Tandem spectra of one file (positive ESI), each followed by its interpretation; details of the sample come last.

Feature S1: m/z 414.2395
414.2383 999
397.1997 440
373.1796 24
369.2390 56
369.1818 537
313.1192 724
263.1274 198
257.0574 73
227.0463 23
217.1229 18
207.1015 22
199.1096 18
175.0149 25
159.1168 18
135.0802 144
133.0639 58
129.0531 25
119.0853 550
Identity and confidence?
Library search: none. Tentative formulas, best first: C21H37NO5P+, score 0.39. Precursor loses C2H7N to 369.1818. By mass alone: 119.0853 C9H11+. Elutes at 50 s.

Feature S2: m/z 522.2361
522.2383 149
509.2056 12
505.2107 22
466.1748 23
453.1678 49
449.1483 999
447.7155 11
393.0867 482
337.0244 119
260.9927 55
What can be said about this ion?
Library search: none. Formula: undetermined. Elutes at 53 s.

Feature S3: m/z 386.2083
386.2103 357 C21H28N3O4+ precursor
369.1806 552 C21H25N2O4+ loss of NH3
318.3580 102
318.2978 637
313.1230 999
301.1396 282
279.1597 192 C16H23O4+
279.0925 192
219.1380 85 C14H19O2+
215.1427 636 C15H19O+
159.1135 72 C7H15N2O2+
159.0787 262 C9H9N3+•
149.0259 140
135.0785 153 C7H9N3+•
133.0649 166 C9H9O+
131.0863 216 C10H11+
119.0844 337 C9H11+
57.0719 231
Annotation?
Tentative composition C21H28N3O4+. A better scan would help confirm this. Elutes at 70 s.

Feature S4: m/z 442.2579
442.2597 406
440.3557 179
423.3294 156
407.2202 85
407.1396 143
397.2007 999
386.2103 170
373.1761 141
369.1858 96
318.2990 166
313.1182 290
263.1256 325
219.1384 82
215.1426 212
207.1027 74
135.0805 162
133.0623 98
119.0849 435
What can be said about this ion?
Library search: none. Formula: undetermined. Precursor loses C2H7N to 397.2007. By mass alone: 135.0805 C9H11O+, 119.0849 C9H11+. Elutes at 71 s.

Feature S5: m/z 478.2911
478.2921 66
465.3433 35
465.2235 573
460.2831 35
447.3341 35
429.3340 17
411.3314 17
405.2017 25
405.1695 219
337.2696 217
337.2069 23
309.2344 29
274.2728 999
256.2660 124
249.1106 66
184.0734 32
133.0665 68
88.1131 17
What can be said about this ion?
Tentatively the lipid LPE 18:2 (C23H44NO7P, [M+H]+). Elutes at 77 s.

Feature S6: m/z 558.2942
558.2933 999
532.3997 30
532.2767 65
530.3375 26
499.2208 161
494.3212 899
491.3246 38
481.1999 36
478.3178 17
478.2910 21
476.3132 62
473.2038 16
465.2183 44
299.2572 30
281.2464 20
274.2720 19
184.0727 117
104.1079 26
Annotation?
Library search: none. Tentative formulas, best first: C24H50NO9P2+, score 0.15. Precursor loses C3H9N to 499.2208. Elutes at 78 s.

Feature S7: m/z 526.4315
526.4316 999 C27H60NO8+ precursor
524.7501 7
509.4040 80 C27H57O8+ loss of NH3
502.3270 70
480.3442 45
443.2522 36
327.2022 457 C14H31O8+
283.1752 15
239.1488 12
221.1381 13
177.1122 47
133.0860 100
89.0610 35
What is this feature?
Likely formula C27H56O8 ([M+NH4]+, ion C27H60NO8+). Class: Organooxygen compounds. Elutes at 119 s.

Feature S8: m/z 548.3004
548.3036 188 C33H42NO6+ precursor
532.3375 56
531.2745 999 C33H39O6+ loss of NH3
473.2633 30
411.1805 50 C24H27O6+
397.2016 91 C24H29O5+
307.1182 32
263.1283 91 C15H19O4+
243.1024 10
235.1483 16
184.0730 21
133.0649 65 C9H9O+
119.0862 301 C9H11+
Identity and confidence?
Likely formula C33H38O6 ([M+NH4]+, ion C33H42NO6+). Elutes at 126 s.

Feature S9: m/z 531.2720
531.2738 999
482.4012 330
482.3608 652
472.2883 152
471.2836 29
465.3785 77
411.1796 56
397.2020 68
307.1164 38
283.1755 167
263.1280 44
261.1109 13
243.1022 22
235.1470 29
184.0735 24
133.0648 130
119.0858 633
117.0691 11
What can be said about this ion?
Tentative composition C33H39O6+. This ion alone may not settle the call. Elutes at 132 s.

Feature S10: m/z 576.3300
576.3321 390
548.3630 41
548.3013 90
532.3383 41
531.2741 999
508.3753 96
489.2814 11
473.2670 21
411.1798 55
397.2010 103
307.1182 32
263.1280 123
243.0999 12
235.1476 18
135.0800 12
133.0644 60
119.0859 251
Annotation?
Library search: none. Tentative formulas, best first: C35H46NO6+, score 0.52. If C35H46NO6+: peaks explained: 548.3013 C33H42NO6+, 532.3383 C34H46NO4+, 531.2741 C33H39O6+, 411.1798 C24H27O6+, 397.2010 C24H29O5+, 263.1280 C15H19O4+, 133.0644 C9H9O+, 119.0859 C9H11+. Precursor loses C2H7N to 531.2741. Elutes at 136 s.

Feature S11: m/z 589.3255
589.3250 886 C35H45N2O6+ precursor
576.3322 547
548.3613 37
548.2977 83 C33H42NO6+ loss of C2H3N
532.3326 42
531.2733 999 C33H39O6+ loss of C2H6N2
508.3725 70
489.2875 13
473.2687 20
411.1791 44 C24H27O6+
397.2016 113 C24H29O5+
307.1189 26
263.1272 118 C15H19O4+
243.1013 13
235.1501 20
133.0647 26
119.0865 40
59.0631 265
What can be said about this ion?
Tentative composition C35H45N2O6+. This ion alone may not settle the call. Elutes at 137 s.

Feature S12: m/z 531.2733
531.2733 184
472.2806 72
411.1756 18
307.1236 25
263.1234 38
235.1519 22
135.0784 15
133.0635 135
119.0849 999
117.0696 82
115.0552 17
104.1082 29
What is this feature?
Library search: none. Formula: undetermined. By mass alone: 119.0849 C9H11+, 117.0696 C9H9+. Elutes at 141 s.

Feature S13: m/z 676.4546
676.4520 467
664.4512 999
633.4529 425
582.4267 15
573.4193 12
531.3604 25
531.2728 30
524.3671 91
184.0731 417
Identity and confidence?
Tentative composition C35H67NO9P+. Elutes at 142 s.

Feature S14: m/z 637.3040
637.3018 999 C33H51O8P2+ precursor
635.2644 19
581.2401 964 C29H43O8P2+ loss of C4H8
579.3808 10
525.1791 364 C25H35O8P2+
469.1170 65 C21H27O8P2+
393.0862 112 C15H23O8P2+
337.0238 104
239.0462 11
Identity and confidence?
Tentative composition C33H51O8P2+. This ion alone may not settle the call. Elutes at 158 s.

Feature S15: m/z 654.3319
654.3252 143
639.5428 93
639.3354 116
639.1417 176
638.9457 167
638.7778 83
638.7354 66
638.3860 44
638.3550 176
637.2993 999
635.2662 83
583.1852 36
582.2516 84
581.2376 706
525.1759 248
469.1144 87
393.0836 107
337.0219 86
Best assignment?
Tentative composition C33H54NO8P2+. The call may need more than this one scan. Elutes at 159 s.

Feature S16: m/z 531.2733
531.2731 999 C33H39O6+ precursor
411.1787 60 C24H27O6+
397.2003 90 C24H29O5+
307.1168 39 C16H19O6+
279.1224 8
277.1059 8
263.1272 93 C15H19O4+
261.1113 8
243.1014 15
237.1635 10
235.1475 25 C18H19+
199.1108 7
135.0795 15
133.0643 100 C9H9O+
129.0543 6
119.0856 496 C9H11+
117.0692 10
115.0541 6
What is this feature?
Tentative composition C33H39O6+. This ion alone may not settle the call. Elutes at 167 s.

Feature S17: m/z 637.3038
637.3030 999 C33H51O8P2+ precursor
635.2661 11
581.2416 785 C29H43O8P2+ loss of C4H8
531.2732 16
525.1801 225 C25H35O8P2+
469.1173 38 C21H27O8P2+
393.0866 67 C15H23O8P2+
337.0237 62
Identity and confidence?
Tentative composition C33H51O8P2+. This ion alone may not settle the call. Elutes at 167 s.

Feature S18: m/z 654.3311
654.3279 227 C33H54NO8P2+ precursor
639.5483 46
639.3385 62
639.1469 90
638.9500 107
638.7815 43
638.7401 42
638.5854 26
638.3628 105
637.3018 999 C33H51O8P2+ loss of NH3
635.2673 40
582.8163 26
582.2516 18
581.2399 693 C29H43O8P2+ loss of C4H11N
525.1782 246 C25H35O8P2+
469.1172 59 C21H27O8P2+
393.0859 89 C15H23O8P2+
337.0238 67
Which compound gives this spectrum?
Tentatively CC(C)(C)c1ccc(OP2(=O)OCC3(CO2)COP(=O)(Oc2ccc(C(C)(C)C)cc2C(C)(C)C)OC3)c(C(C)(C)C)c1 (C33H50O8P2, [M+NH4]+). Elutes at 170 s.
Chance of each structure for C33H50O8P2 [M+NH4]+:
CC(C)(C)c1ccc(OP2(=O)OCC3(CO2)COP(=O)(Oc2ccc(C(C)(C)C)cc2C(C)(C)C)OC3)c(C(C)(C)C)c1 0.63
something else 0.37

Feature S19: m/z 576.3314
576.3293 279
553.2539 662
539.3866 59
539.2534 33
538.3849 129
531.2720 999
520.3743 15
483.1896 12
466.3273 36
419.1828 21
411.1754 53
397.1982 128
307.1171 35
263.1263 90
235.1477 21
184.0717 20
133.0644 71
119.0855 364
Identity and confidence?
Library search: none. Formula: undetermined. Precursor loses C2H7N to 531.2720. By mass alone: 119.0855 C9H11+. Elutes at 180 s.

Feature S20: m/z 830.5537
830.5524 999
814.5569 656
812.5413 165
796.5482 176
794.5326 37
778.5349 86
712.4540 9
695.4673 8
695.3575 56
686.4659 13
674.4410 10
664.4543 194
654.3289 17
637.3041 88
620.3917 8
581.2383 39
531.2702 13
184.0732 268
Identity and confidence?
Tentative composition C44H81NO11P+. Elutes at 181 s.

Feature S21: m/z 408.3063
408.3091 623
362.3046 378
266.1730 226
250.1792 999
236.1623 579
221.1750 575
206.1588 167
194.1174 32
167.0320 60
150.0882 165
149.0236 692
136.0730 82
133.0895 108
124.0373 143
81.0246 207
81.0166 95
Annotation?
Tentative composition C22H43NNaO4+. Elutes at 184 s.

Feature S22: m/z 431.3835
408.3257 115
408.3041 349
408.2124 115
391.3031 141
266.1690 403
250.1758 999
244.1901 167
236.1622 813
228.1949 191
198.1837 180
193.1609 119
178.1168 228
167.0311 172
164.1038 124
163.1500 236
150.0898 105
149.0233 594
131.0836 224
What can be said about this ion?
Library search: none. Formula: undetermined. Elutes at 185 s.

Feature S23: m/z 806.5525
806.5500 999 C42H81NO11P+ precursor
789.5455 12
788.5372 46
747.4177 9
706.4587 11
614.5305 30
614.4800 61 C39H67O3P+•
597.5069 66 C36H69O6+
579.4965 86 C36H67O5+
561.4858 42 C36H65O4+
496.3371 89 C24H51NO7P+
367.2807 179
317.2662 102
299.2571 136 C18H35O3+
281.2466 77 C18H33O2+
263.2364 41 C18H31O+
245.2267 28 C18H29+
184.0724 200
What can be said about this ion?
Tentative composition C42H81NO11P+. This ion alone may not settle the call. Elutes at 188 s.

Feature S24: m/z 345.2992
345.2991 212 C20H41O4+ precursor
329.3622 104
329.2401 475
327.2890 999 C20H39O3+ loss of H2O
327.0747 103
302.3103 260
284.2888 192
271.2618 47 C17H35O2+ loss of C3H6O2
253.2520 193 C17H33O+ loss of C3H8O3
178.0837 38
137.1308 100
123.1171 201 C9H15+
109.1018 30
95.0863 70 C7H11+
85.1045 79
71.0890 36
57.0734 108
55.0614 32
Which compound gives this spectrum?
Tentatively the lipid MG 17:0 (C20H40O4, [M+H]+). Elutes at 190 s.

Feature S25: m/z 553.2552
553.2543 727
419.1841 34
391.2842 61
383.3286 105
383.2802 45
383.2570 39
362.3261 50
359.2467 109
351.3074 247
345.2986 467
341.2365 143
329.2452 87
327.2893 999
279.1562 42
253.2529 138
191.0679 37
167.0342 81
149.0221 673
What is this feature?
Tentative composition C33H38NaO6+. This ion alone may not settle the call. Much of the strong signal is not assigned to this ion. Elutes at 191 s.

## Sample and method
Species: Homo sapiens
Study design: Human plasma lipidomics after dietary interventions: a saturated versus monounsaturated fat diet for 4 weeks, or overfeeding for 2 weeks. Runs are mostly individual plasma samples plus reference pooled samples.
Material: plasma
Project: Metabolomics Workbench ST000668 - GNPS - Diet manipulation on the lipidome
